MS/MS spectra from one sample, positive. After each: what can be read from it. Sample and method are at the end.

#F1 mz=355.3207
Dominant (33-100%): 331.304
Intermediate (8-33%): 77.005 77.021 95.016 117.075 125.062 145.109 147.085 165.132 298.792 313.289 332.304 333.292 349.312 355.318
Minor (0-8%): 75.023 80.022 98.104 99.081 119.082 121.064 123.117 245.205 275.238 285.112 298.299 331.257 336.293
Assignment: Low-mass fragments fit 123.117 C9H15+, 99.081 C6H11O+. Eluted at 495 s.

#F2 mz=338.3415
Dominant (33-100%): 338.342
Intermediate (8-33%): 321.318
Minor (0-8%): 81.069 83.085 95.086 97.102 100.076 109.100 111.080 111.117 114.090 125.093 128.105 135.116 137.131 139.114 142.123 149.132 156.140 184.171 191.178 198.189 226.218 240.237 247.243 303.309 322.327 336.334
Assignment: Ion formula C22H44NO+; adduct and structure open. Eluted at 503 s.

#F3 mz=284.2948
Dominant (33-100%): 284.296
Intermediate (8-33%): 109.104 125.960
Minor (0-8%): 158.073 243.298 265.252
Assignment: Ion formula C18H38NO+; adduct and structure open. Eluted at 503 s.

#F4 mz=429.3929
Dominant (33-100%): 109.101 [C8H13+]
Intermediate (8-33%): 110.105 127.112 [C8H15O+] 267.270 393.379 427.305
Minor (0-8%): 81.070 [C6H9+] 95.079 109.070 113.136 121.028 128.064 151.148 175.114 211.149 212.968 229.105 247.005 257.215 311.295 324.313 329.077 340.843 347.100 383.263 394.376 411.385 427.361
Assignment: Ion formula C26H53O4+; adduct and structure open. A better scan would help confirm this. Eluted at 504 s.

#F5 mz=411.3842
Dominant (33-100%): 109.101 [C8H13+] 127.113
Intermediate (8-33%): 110.107 116.058 249.256 [C18H33+] 409.216
Minor (0-8%): 79.052 81.071 184.013 189.169 309.225 350.199 391.168 394.266 394.391 409.323
Assignment: Ion formula C26H51O3+; adduct and structure open. A better scan would help confirm this. Eluted at 505 s.

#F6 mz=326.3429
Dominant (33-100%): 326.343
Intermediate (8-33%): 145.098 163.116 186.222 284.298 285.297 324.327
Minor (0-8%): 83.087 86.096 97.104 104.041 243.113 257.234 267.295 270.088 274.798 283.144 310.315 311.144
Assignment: Ion formula probably C21H44NO+. A better scan would help confirm this. Eluted at 508 s.

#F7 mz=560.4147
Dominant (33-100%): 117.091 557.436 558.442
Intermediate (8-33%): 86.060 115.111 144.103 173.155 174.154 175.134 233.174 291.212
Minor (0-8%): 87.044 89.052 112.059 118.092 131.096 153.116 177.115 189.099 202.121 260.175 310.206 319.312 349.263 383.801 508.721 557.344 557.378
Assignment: Low-mass fragments fit 117.091 C6H13O2+, 87.044 C4H7O2+, 86.060 C4H8NO+. Eluted at 512 s.

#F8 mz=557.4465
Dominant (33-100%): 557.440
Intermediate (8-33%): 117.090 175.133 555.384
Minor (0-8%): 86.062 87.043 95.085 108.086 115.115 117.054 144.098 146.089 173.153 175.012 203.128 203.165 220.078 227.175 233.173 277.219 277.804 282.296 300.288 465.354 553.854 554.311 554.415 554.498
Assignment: Low-mass fragments fit 117.054 C5H9O3+, 95.085 C7H11+, 87.043 C4H7O2+. Eluted at 512 s.

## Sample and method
Source: Homo sapiens
Acquired on: maXis impact HD
Method: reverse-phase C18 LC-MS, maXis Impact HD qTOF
Extract: 90% ethanol-water
Material: stool (fecal swab)
Study: American Gut Phase 1 - Metabolomics
